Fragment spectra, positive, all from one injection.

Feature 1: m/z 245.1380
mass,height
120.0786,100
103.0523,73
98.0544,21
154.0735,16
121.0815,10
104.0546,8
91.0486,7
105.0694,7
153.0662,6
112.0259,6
Precursor loses C3H9NO2 to 154.0735. RT 8.4 min.

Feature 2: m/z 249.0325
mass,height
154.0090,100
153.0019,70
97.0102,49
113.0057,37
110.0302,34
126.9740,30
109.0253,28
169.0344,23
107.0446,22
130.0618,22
No confident match or formula. RT 5.5 min.

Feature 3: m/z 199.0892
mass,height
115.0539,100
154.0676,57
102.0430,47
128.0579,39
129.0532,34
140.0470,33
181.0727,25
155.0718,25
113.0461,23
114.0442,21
Precursor loses CH3NO to 154.0676. RT 8.3 min.

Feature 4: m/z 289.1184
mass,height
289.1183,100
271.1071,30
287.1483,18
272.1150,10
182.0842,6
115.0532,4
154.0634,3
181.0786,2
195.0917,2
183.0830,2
[M+H]+ of C15H16N2O4; best candidate, uncertain: Apaziquone, Cn1c(C=CCO)c(CO)c2c1C(=O)C=C(N1CC1)C2=O. Estimated probability 0.54. RT 5.4 min.
Candidates for C15H16N2O4 [M+H]+, with the chance of each: Apaziquone, Cn1c(C=CCO)c(CO)c2c1C(=O)C=C(N1CC1)C2=O: 0.54; 1-(4,8-dimethoxy-9H-pyrido[3,4-b]indol-1-yl)ethane-1,2-diol, COc1cccc2c1[nH]c1c(C(O)CO)ncc(OC)c12: 0.04; other: 0.42
Peaks: 289.1183: C15H17N2O4+ precursor; 272.1150: C15H16N2O3+•; 271.1071: C15H15N2O3+ (loss of H2O); 195.0917: C13H11N2+ (loss of C2H6O4); 182.0842: C12H10N2+•; 154.0634: C11H8N+; 115.0532: C9H7+

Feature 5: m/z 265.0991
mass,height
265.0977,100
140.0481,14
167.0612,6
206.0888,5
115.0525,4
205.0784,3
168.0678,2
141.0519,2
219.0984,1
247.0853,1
Ion C16H13N2O2+, likely [M+H]+ of C16H12N2O2; structure open. RT 8.6 min.

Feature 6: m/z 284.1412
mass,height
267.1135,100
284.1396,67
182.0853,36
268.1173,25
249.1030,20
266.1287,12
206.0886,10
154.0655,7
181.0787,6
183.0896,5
Precursor loses NH3 to 267.1135, H2O to 266.1287, H2O + NH3 to 249.1030. Candidate ion formulas, none certain: C13H22N3O2S+ 0.45; C14H23NO3P+ 0.09. RT 6.5 min.

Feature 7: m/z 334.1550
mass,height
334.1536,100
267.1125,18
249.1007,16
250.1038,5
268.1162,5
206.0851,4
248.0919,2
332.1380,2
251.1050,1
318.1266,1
Best ion formula, uncertain: C20H20N3O2+. Estimated probability 0.57. RT 9.2 min.
Peaks: 334.1536: C20H20N3O2+ precursor; 267.1125: C16H15N2O2+ (loss of C4H5N); 249.1007: C16H13N2O+ (loss of C4H7NO); 248.0919: C16H12N2O+•

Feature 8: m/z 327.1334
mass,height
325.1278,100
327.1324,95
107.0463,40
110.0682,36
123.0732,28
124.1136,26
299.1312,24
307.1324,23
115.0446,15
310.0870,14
Unassigned. RT 5.8 min.

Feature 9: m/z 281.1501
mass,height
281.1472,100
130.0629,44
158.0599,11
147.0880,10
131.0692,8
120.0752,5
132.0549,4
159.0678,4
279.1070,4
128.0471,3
Candidate ion formulas, none certain: C14H21N2O4+ 0.43. RT 4.9 min.

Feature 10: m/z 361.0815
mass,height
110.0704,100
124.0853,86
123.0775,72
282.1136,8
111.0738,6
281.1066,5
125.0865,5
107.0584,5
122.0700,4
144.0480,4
Candidate ion formulas, none certain: C12H17N4O7S+ 0.18. RT 7.1 min.

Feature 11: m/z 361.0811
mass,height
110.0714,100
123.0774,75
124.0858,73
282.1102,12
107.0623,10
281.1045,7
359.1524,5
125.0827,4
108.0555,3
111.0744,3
Small ions: 124.0858 C6H10N3+. Candidate ion formulas, none certain: C12H17N4O7S+ 0.11. RT 7.0 min.

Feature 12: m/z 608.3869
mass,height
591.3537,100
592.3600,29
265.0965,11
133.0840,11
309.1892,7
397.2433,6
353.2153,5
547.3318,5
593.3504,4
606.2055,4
Likely HO-PEG13-OH, OCCOCCOCCOCCOCCOCCOCCOCCOCCOCCOCCOCCOCCO (C26H54O14, [M+NH4]+). Estimated probability 0.72. RT 8.6 min.
Candidates for C26H54O14 [M+NH4]+, with the chance of each: HO-PEG13-OH, OCCOCCOCCOCCOCCOCCOCCOCCOCCOCCOCCOCCOCCO: 0.72; other: 0.28
Peaks: 591.3537: C26H55O14+ (loss of NH3); 547.3318: C24H51O13+ (*OCCOCCOCCOCCOCCOCCOCCOCCOCCOCCOCCOCCO); 309.1892: C14H29O7+ (*CCOCCOCCOCCOCCOCCOCCO)

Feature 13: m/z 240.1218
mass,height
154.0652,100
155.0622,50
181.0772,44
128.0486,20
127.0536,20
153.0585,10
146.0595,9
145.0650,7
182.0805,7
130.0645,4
Unknown. RT 6.5 min.

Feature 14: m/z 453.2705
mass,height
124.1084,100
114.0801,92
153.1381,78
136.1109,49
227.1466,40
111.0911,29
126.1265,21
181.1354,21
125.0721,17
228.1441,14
Small ions: 153.1381 C9H17N2+, 136.1109 C9H14N+, 126.1265 C8H16N+, 111.0911 C6H11N2+. RT 6.4 min.

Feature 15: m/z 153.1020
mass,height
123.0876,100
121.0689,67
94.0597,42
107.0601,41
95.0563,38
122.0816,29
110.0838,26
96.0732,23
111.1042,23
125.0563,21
Ion C8H13N2O+, likely [M+H]+ of C8H12N2O; structure open. Some main peaks are unassigned, so the spectrum may be mixed. RT 5.1 min.

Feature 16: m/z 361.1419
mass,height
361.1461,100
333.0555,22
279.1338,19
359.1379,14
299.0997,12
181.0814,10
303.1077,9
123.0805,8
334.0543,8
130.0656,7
Small ions: 130.0656 C9H8N+, 123.0805 C8H11O+. Often a marker: 130.0656 (indole methylene); isomers are possible. RT 5.8 min.

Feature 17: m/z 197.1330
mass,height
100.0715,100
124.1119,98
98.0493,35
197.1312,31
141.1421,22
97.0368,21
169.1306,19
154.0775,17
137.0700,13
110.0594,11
No annotation. RT 5.8 min.

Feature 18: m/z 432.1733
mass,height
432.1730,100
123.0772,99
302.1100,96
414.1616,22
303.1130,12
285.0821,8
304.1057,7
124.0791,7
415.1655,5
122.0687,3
Precursor loses H2O to 414.1616. Candidate ion formulas, none certain: C19H27N3NaO7+ 0.43. RT 4.9 min.

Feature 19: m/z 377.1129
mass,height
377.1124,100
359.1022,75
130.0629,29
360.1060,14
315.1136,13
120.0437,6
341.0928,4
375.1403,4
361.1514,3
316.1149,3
Best ion formula, uncertain: C21H17N2O5+. Estimated probability 0.81. RT 7.6 min.
Peaks: 377.1124: C21H17N2O5+ precursor; 359.1022: C21H15N2O4+ (loss of H2O); 341.0928: C21H13N2O3+ (loss of 2 H2O); 315.1136: C20H15N2O2+ (loss of CH2O3); 120.0437: C7H6NO+

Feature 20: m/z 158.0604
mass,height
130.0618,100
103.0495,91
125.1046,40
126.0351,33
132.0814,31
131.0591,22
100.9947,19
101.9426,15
Best ion formula, uncertain: C10H8NO+. Possibly formed in the source. Some main peaks are unassigned, so the spectrum may be mixed. RT 5.1 min.

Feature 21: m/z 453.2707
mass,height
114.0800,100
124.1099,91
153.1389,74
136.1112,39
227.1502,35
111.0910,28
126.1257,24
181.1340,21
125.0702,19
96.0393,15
Small ions: 153.1389 C9H17N2+, 136.1112 C9H14N+, 111.0910 C6H11N2+. RT 6.4 min.

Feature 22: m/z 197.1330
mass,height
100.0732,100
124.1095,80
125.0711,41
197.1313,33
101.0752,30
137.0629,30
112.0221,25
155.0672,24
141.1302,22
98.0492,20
Unknown. RT 5.7 min.

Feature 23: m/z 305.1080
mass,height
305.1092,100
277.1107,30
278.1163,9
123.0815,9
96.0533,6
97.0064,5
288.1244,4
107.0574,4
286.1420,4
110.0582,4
Precursor loses CO to 277.1107. RT 5.0 min.

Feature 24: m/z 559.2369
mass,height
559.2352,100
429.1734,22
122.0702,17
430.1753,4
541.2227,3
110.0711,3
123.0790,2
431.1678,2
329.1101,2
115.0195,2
Precursor loses H2O to 541.2227. Small ions: 122.0702 C6H8N3+. Candidate ion formulas, none certain: C31H35N4O4S+ 0.12. RT 5.4 min.

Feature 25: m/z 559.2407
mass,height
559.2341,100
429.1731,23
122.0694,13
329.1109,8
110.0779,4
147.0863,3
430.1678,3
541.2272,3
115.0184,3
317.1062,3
Precursor loses H2O to 541.2272. RT 5.2 min.

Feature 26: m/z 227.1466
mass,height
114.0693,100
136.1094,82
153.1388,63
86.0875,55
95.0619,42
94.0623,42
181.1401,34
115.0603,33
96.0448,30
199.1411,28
Precursor loses CH2O2 to 181.1401. Small ions: 153.1388 C9H17N2+. RT 6.4 min.

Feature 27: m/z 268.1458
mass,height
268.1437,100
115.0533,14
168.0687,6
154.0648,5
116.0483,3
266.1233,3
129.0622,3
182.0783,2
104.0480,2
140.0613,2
Candidate ion formulas, none certain: C14H23NO2P+ 0.10. RT 7.4 min.

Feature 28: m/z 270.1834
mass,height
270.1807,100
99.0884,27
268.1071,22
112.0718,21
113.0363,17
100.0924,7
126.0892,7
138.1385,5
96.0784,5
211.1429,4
Unknown. RT 5.5 min.

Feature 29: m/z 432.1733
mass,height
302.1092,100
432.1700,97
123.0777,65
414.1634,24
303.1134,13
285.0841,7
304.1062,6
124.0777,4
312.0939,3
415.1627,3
Candidate ion formulas, none certain: C19H27N3NaO7+ 0.41; C21H26N3O7+ 0.10. RT 4.9 min.

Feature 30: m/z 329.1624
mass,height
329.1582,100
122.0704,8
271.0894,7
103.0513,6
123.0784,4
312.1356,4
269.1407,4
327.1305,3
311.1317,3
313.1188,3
Precursor loses NH3 to 312.1356, C2H4O2 to 269.1407. RT 7.5 min.

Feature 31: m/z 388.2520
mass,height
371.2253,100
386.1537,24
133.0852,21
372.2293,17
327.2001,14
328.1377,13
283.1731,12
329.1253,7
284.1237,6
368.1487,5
Precursor loses NH3 to 371.2253. Candidate ion formulas, none certain: C20H38NO4S+ 0.49. RT 6.7 min.

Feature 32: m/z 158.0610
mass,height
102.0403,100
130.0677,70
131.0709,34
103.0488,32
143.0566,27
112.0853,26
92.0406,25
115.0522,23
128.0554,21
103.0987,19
Best ion formula, uncertain: C10H8NO+. A better scan would help confirm this. Some main peaks are unassigned, so the spectrum may be mixed. RT 5.3 min.

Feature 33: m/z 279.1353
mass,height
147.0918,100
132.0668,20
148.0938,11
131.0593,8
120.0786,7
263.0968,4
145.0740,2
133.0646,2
Best ion formula, uncertain: C15H15N6+. Estimated probability 0.54. RT 5.5 min.
Peaks: 147.0918: C9H11N2+; 132.0668: C8H8N2+•; 131.0593: C8H7N2+

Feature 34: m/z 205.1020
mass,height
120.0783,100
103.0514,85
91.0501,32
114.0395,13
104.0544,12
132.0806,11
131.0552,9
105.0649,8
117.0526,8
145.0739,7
No confident match or formula. RT 5.9 min.

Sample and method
Sample origin: Streptomyces
Instrument: micrOTOF-Q II
Sample metadata: material: bacterial culture extract; method: C18 reverse phase, ESI positive, micrOTOF-Q II; setting: deep sea; extract: ethyl acetate; medium: A1 liquid medium; insecticidal activity class: C
Project: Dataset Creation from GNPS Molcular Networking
